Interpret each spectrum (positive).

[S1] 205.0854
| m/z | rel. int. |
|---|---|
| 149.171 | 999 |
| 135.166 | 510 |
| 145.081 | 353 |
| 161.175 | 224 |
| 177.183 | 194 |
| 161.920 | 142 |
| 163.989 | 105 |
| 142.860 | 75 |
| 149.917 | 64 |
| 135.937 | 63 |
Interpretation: The ion is C12H13O3+. A better scan would help confirm this. Some main peaks are unassigned, so the spectrum may be mixed. tR 31.8 min.

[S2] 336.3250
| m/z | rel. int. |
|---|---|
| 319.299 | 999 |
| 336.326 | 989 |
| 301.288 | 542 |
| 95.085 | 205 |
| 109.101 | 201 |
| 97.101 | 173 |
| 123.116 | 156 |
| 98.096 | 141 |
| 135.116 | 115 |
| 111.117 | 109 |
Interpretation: A weak lead: FA 22:2 amide, C22H41NO, [M+H]+. tR 31.7 min.
Annotated peaks: m/z 336.326 C22H42NO+ (precursor) | m/z 319.299 C22H39O+ (loss of NH3) | m/z 301.288 C22H37+ (loss of H2O + NH3) | m/z 135.116 C10H15+ | m/z 123.116 C9H15+ | m/z 111.117 C8H15+ | m/z 109.101 C8H13+ | m/z 98.096 C6H12N+ | m/z 97.101 C7H13+ | m/z 95.085 C7H11+

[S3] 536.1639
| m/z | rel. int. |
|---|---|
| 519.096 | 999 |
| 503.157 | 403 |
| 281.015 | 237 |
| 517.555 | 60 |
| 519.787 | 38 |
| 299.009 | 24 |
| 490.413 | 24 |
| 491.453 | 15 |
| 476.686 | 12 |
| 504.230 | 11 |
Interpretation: Reads as siloxane background ion. A better scan would help confirm this. tR 31.3 min.

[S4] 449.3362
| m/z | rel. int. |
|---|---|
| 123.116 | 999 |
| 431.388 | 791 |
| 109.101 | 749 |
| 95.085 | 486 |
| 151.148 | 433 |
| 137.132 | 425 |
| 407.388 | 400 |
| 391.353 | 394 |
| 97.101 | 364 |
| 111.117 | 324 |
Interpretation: By mass alone: 151.148 C11H19+, 137.132 C10H17+, 123.116 C9H15+, 111.117 C8H15+, 109.101 C8H13+, 97.101 C7H13+, 95.085 C7H11+. tR 31.6 min.

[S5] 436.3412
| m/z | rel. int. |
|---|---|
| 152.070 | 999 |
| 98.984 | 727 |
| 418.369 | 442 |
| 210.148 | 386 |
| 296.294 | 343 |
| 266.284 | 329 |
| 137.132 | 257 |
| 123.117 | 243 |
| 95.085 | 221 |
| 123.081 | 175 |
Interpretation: Ion formula probably C26H46NO4+. tR 32.1 min.
Annotated peaks: m/z 296.294 C19H38NO+ (loss of C7H8O3) | m/z 266.284 C18H36N+ (loss of C8H10O4) | m/z 210.148 C12H20NO2+ | m/z 152.070 C8H10NO2+ | m/z 137.132 C10H17+ | m/z 123.117 C9H15+ | m/z 123.081 C8H11O+ | m/z 95.085 C7H11+

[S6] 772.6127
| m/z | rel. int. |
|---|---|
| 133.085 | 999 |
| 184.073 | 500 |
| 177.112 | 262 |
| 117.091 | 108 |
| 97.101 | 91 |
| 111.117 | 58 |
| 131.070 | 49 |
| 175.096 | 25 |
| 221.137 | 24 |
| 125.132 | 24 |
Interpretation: By mass alone: 111.117 C8H15+, 97.101 C7H13+. tR 31.9 min.

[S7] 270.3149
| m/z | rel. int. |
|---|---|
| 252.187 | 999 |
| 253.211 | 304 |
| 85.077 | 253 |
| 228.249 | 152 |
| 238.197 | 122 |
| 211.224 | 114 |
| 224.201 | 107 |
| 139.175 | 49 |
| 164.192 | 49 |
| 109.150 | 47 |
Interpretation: Ion formula probably C18H40N+. Some main peaks are unassigned, so the spectrum may be mixed. tR 32.1 min.

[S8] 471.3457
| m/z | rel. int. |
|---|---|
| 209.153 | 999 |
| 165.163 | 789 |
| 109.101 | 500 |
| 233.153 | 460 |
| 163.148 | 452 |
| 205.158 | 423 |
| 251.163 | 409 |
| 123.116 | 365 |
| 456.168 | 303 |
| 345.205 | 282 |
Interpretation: Ion C30H47O4+, likely [M+H]+ of C30H46O4; structure open. tR 32.0 min.
Annotated peaks: m/z 345.205 C21H29O4+ (loss of C9H18) | m/z 251.163 C15H23O3+ | m/z 233.153 C15H21O2+ | m/z 209.153 C13H21O2+ | m/z 205.158 C14H21O+ | m/z 165.163 C12H21+ | m/z 163.148 C12H19+ | m/z 123.116 C9H15+ | m/z 109.101 C8H13+

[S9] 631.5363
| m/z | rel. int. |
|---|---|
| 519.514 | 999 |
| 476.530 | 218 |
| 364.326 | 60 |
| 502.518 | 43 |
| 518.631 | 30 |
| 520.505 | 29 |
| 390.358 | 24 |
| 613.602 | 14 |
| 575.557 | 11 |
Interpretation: Reads as inorganic or metal-containing ion. tR 31.4 min.

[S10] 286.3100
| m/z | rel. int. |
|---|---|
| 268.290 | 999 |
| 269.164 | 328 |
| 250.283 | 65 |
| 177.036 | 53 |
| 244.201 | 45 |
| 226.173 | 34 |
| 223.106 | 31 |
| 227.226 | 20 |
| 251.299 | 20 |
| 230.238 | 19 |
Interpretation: Ion formula probably C18H40NO+. A better scan would help confirm this. tR 31.6 min.

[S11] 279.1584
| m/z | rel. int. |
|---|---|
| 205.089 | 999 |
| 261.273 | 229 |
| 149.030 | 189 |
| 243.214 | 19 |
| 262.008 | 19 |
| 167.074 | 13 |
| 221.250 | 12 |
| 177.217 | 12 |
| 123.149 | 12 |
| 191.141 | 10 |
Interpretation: Ion formula probably C16H23O4+. Some main peaks are unassigned, so the spectrum may be mixed. tR 31.4 min.

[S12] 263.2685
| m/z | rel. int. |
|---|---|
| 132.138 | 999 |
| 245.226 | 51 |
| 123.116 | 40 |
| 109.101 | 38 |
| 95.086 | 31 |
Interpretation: Ion formula probably C14H35N2O2+. A better scan would help confirm this. tR 31.3 min.
Annotated peaks: m/z 132.138 C7H18NO+ (loss of C7H17NO)

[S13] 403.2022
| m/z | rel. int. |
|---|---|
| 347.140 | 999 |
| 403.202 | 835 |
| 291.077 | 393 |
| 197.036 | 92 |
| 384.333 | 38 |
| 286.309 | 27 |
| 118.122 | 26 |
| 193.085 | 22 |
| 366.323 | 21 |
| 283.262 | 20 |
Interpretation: Ion formula probably C23H32O4P+. tR 31.5 min.
Structure candidates for C23H31O4P [M+H]+, most likely first: Cc1cc2c(c(C(C)(C)C)c1)OP(=O)(O)Oc1c(cc(C)cc1C(C)(C)C)C2 0.16 | not listed 0.84
Annotated peaks: m/z 403.202 C23H32O4P+ (precursor) | m/z 347.140 C19H24O4P+ (loss of C4H8) | m/z 291.077 C15H16O4P+ (loss of C8H16) | m/z 197.036 C9H10O3P+

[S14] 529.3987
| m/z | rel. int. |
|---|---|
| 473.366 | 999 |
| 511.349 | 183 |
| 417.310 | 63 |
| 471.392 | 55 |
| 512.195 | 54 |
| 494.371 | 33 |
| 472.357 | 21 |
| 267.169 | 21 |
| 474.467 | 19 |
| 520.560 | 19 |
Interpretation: The ion is C32H53N2O4+. This ion alone may not settle the call. tR 31.3 min.

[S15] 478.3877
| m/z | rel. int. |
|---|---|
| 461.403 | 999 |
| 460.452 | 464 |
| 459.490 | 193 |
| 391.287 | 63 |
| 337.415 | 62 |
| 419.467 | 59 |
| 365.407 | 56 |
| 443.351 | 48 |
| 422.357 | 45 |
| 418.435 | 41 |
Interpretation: Ion formula probably C29H52NO4+. A better scan would help confirm this. Some main peaks are unassigned, so the spectrum may be mixed. tR 32.0 min.

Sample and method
Species: Homo sapiens
MS platform: LTQ Orbitrap Velos
Study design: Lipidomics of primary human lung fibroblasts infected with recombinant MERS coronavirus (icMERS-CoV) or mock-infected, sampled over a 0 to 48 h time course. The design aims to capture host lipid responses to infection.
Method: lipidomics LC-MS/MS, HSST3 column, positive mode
Treatment: mock infection (control)
Material: primary lung fibroblasts
Time: 0 h
Data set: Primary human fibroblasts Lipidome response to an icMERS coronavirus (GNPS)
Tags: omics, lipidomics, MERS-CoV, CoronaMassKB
